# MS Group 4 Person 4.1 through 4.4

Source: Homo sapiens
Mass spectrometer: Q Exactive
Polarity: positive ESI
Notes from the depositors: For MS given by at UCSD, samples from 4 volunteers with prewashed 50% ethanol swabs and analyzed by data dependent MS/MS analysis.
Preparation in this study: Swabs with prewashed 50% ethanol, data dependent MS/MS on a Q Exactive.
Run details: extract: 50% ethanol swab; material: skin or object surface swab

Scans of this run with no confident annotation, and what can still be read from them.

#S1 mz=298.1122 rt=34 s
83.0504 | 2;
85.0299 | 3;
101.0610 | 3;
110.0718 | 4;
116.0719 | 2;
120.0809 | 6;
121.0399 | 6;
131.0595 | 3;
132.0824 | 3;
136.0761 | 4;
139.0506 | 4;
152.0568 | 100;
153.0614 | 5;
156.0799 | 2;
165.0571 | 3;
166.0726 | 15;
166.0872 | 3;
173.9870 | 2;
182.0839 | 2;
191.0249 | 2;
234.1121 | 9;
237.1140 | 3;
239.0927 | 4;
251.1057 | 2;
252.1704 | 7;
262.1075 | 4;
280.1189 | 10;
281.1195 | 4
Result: Fragments with one fitting formula: 120.0809 C8H10N+.

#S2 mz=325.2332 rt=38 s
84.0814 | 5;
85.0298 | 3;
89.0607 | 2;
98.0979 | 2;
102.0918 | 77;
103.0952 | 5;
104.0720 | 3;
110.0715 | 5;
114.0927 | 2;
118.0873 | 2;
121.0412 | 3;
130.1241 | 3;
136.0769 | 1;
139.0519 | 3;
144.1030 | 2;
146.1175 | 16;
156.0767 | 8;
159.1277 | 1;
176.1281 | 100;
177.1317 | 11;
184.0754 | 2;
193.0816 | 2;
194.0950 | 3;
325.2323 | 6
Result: Best ion formula, uncertain: C14H33N2O6+. This ion alone may not settle the call.
Annotated peaks: m/z 84.0814 C5H10N+; m/z 102.0918 C5H12NO+; m/z 146.1175 C7H16NO2+ (loss of C7H17NO4); m/z 176.1281 C8H18NO3+ (loss of C6H15NO3); m/z 325.2323 C14H33N2O6+ (precursor)

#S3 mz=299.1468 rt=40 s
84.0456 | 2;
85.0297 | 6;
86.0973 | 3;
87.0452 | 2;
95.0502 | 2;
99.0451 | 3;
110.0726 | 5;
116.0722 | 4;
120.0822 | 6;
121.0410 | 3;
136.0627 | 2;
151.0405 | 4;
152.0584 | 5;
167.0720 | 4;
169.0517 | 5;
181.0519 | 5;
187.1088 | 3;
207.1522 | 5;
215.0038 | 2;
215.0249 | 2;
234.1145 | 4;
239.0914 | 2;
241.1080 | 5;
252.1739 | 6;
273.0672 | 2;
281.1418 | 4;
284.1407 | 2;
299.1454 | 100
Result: Not annotated.

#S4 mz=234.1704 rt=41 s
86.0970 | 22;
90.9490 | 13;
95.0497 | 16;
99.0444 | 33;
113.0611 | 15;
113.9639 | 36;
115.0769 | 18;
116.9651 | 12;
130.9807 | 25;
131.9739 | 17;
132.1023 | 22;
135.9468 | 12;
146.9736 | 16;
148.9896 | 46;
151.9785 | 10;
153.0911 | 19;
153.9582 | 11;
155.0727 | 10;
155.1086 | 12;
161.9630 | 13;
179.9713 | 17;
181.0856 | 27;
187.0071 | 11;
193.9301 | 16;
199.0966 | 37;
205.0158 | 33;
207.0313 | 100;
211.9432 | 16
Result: Best ion formula, uncertain: C11H24NO4+. This spectrum alone may not be enough to confirm it. Some main peaks are unassigned, so the spectrum may be mixed.

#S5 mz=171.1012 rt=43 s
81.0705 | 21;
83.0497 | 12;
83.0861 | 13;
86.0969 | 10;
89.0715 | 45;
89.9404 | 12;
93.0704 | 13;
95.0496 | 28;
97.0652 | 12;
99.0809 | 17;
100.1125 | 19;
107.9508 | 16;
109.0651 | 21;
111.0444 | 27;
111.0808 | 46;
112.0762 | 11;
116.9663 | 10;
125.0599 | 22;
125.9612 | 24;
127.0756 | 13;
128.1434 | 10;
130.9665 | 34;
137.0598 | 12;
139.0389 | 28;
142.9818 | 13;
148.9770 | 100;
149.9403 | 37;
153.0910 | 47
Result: Ion C9H15O3+, likely [M+H]+ of C9H14O3; structure open.

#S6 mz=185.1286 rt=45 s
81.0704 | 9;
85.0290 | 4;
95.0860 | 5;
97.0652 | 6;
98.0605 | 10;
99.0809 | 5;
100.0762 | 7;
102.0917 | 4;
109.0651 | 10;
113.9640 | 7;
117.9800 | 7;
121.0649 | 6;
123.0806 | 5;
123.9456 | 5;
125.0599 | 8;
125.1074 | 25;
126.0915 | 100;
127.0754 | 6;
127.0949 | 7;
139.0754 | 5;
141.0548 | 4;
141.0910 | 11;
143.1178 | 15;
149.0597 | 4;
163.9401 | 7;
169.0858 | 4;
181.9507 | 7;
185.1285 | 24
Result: Ion C9H17N2O2+, likely [M+H]+ of C9H16N2O2; structure open.
Annotated peaks: m/z 81.0704 C6H9+ (loss of C3H8N2O2); m/z 85.0290 C4H5O2+ (loss of C5H12N2); m/z 95.0860 C7H11+ (loss of C2H6N2O2); m/z 97.0652 C6H9O+ (loss of C3H8N2O); m/z 98.0605 C5H8NO+ (loss of C4H9NO); m/z 99.0809 C6H11O+ (loss of C3H6N2O); m/z 100.0762 C5H10NO+ (loss of C4H7NO); m/z 109.0651 C7H9O+ (loss of C2H8N2O); m/z 121.0649 C8H9O+ (loss of CH8N2O); m/z 123.0806 C8H11O+ (loss of CH6N2O); m/z 125.0599 C7H9O2+ (loss of C2H8N2); m/z 125.1074 C7H13N2+ (loss of C2H4O2); m/z 126.0915 C7H12NO+ (loss of C2H5NO); m/z 127.0754 C7H11O2+ (loss of C2H6N2); m/z 139.0754 C8H11O2+ (loss of CH6N2); m/z 141.0910 C8H13O2+ (loss of CH4N2); m/z 143.1178 C7H15N2O+ (loss of C2H2O); m/z 185.1285 C9H17N2O2+ (precursor)
Ranked candidates for C9H16N2O2 [M+H]+: 47% N-[3-(2-oxopyrrolidin-1-yl)propyl]acetamide, CC(=O)NCCCN1CCCC1=O; 53% none of these

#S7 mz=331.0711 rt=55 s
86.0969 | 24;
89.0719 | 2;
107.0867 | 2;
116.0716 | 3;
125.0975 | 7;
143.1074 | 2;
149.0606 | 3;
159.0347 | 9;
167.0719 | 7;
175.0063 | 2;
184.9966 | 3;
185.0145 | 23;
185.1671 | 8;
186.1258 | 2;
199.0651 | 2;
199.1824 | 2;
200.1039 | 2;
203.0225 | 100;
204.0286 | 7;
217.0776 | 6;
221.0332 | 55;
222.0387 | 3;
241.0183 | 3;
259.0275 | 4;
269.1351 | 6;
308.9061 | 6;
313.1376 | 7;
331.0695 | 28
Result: Neutral losses: C6H10O4 to 185.0145. Fragments with one fitting formula: 86.0969 C5H12N+. Possible markers: 86.0969 (leucine or isoleucine immonium).

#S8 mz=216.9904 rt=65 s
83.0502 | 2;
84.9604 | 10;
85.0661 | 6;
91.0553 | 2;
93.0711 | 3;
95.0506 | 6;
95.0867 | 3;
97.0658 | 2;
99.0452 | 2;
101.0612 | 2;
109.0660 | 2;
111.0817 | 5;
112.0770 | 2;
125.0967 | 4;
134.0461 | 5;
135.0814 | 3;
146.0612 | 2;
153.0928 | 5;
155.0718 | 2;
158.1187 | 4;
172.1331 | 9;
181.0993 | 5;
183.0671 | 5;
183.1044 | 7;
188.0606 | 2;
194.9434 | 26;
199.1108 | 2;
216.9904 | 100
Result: Not annotated.
